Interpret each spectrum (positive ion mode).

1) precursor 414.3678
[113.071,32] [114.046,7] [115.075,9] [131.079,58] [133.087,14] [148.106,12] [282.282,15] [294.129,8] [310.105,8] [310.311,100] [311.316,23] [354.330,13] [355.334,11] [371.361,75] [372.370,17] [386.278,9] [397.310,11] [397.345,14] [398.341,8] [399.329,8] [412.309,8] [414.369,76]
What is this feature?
The ion is C23H48N3O3+. A better scan would help confirm this. It comes off at 6.8 min.
Structure candidates for C23H47N3O3 [M+H]+, most likely first: 0.11 N-[2-[carbamoyl(2-hydroxyethyl)amino]ethyl]octadecanamide, CCCCCCCCCCCCCCCCCC(=O)NCCN(CCO)C(N)=O | 0.89 other
Peak formulas, by exact mass: 113.071 C5H9N2O+ | 310.311 C20H40NO+ | 371.361 C22H47N2O2+ | 414.369 precursor

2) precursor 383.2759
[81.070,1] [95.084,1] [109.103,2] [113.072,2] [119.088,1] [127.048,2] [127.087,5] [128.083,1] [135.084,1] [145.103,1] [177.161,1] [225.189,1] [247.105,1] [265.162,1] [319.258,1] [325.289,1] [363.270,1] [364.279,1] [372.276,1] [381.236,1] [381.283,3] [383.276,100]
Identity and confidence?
Mass differences fit HF to 363.270. Low-mass fragments fit 127.087 C6H11N2O+, 81.070 C6H9+. It comes off at 6.8 min.

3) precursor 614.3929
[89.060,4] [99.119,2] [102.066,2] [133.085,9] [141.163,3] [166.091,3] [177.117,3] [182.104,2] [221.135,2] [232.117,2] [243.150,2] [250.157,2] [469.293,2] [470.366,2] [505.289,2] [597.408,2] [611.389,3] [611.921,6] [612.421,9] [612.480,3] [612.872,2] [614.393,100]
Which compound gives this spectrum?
Low-mass fragments fit 141.163 C10H21+, 102.066 C3H8N3O+, 89.060 C4H9O2+. It comes off at 6.8 min.

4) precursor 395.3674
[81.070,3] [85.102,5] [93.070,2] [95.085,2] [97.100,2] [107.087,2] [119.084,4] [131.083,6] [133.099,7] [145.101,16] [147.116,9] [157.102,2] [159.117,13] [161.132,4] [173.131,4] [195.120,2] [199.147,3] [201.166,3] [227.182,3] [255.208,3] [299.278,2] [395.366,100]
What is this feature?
The ion is C29H47+. A better scan would help confirm this. It comes off at 6.9 min.
Peak formulas, by exact mass: 81.070 C6H9+ | 93.070 C7H9+ | 95.085 C7H11+ | 97.100 C7H13+ | 119.084 C9H11+ | 145.101 C11H13+ | 147.116 C11H15+ | 159.117 C12H15+ | 161.132 C12H17+ | 173.131 C13H17+ | 199.147 C15H19+ | 395.366 precursor

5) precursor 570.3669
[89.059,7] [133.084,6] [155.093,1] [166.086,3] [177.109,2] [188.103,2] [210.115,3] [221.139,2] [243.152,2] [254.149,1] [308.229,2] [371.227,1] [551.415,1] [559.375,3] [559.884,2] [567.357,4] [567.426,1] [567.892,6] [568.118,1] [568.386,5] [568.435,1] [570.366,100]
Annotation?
Low-mass fragments fit 89.059 C4H9O2+. It comes off at 6.9 min.

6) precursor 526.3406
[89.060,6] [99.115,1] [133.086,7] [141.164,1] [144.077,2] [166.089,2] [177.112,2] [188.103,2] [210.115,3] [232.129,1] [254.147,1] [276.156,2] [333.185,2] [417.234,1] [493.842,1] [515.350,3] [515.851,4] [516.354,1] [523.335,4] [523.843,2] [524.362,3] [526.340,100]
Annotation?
Low-mass fragments fit 141.164 C10H21+, 133.086 C6H13O3+. It comes off at 6.9 min.

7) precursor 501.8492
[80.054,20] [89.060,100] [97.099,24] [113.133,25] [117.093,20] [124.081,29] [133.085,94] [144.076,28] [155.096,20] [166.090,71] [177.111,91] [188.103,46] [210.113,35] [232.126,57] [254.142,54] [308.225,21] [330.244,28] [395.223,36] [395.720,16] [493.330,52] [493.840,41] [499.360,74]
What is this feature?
Low-mass fragments fit 144.076 C5H10N3O2+, 89.060 C4H9O2+. It comes off at 6.9 min.

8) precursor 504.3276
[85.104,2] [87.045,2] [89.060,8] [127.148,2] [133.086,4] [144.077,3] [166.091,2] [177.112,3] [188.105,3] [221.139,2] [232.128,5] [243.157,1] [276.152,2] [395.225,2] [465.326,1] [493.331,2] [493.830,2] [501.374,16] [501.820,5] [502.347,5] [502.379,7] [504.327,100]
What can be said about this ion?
Low-mass fragments fit 133.086 C6H13O3+, 127.148 C9H19+, 89.060 C4H9O2+. It comes off at 6.9 min.

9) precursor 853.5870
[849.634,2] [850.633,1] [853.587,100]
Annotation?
Ion formula probably C42H86NaO15+. Another ion of the same compound would help confirm this. It comes off at 6.9 min.

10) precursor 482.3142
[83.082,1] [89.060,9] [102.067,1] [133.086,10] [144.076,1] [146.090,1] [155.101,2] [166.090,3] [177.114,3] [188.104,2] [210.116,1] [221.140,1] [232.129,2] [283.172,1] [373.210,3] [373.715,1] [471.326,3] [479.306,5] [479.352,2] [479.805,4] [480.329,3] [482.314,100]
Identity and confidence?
Low-mass fragments fit 144.076 C5H10N3O2+, 133.086 C6H13O3+, 89.060 C4H9O2+. It comes off at 6.9 min.

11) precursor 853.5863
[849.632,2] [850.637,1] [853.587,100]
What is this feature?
Ion formula probably C42H86NaO15+. Another ion of the same compound would help confirm this. It comes off at 7.0 min.

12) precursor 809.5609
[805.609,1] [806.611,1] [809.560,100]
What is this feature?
Ion formula probably C40H82NaO14+. Another ion of the same compound would help confirm this. It comes off at 7.0 min.

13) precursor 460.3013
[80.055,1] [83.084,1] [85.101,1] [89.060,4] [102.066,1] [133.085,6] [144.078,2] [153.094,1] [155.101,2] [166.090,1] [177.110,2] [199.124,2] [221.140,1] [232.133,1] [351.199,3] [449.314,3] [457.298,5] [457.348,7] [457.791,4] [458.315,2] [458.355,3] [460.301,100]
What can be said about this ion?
Low-mass fragments fit 89.060 C4H9O2+, 85.101 C6H13+. It comes off at 7.0 min.

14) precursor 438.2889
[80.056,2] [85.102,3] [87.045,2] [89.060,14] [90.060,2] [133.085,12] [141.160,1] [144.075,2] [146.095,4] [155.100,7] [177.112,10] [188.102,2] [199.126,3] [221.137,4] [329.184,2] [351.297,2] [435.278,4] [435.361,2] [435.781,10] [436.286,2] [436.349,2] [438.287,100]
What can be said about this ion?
Low-mass fragments fit 89.060 C4H9O2+. It comes off at 7.0 min.

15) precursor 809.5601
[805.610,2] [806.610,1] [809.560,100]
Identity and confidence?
Ion formula probably C40H82NaO14+. Another ion of the same compound would help confirm this. It comes off at 7.0 min.

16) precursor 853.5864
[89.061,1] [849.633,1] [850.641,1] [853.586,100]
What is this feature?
Ion formula probably C42H86NaO15+. Another ion of the same compound would help confirm this. It comes off at 7.0 min.

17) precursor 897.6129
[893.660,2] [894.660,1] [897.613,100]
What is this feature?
Ion formula probably C44H90NaO16+. Another ion of the same compound would help confirm this. It comes off at 7.0 min.

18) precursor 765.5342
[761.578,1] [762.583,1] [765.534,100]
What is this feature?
Ion formula probably C38H78NaO13+. Another ion of the same compound would help confirm this. It comes off at 7.0 min.

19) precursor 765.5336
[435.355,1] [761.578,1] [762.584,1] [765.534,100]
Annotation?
Ion formula probably C38H78NaO13+. Another ion of the same compound would help confirm this. It comes off at 7.0 min.

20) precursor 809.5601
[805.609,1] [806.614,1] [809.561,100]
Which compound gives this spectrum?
Ion formula probably C40H82NaO14+. Another ion of the same compound would help confirm this. It comes off at 7.0 min.

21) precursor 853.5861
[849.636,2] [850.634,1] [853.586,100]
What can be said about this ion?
Ion formula probably C42H86NaO15+. Another ion of the same compound would help confirm this. It comes off at 7.0 min.

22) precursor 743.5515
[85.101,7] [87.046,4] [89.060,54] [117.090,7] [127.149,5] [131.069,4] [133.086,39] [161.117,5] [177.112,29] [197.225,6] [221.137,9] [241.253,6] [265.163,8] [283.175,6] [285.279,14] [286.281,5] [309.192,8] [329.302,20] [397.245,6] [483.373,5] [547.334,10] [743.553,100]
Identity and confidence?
Ion C38H79O13+, likely [M+H]+ of C38H78O13; structure open. It comes off at 7.0 min.
Structure candidates for C38H78O13 [M+H]+, most likely first: 0.46 CCCCCCCCCCCCCCOCCOCCOCCOCCOCCOCCOCCOCCOCCOCCOCCOCCO | 0.54 other
Peak formulas, by exact mass: 85.101 C6H13+ | 89.060 C4H9O2+ | 127.149 C9H19+ | 131.069 C6H11O3+ | 133.086 C6H13O3+ | 161.117 C8H17O3+ | 197.225 C14H29+ | 221.137 C10H21O5+ | 265.163 C12H25O6+ | 283.175 C12H27O7+ | 285.279 C18H37O2+ | 743.553 precursor
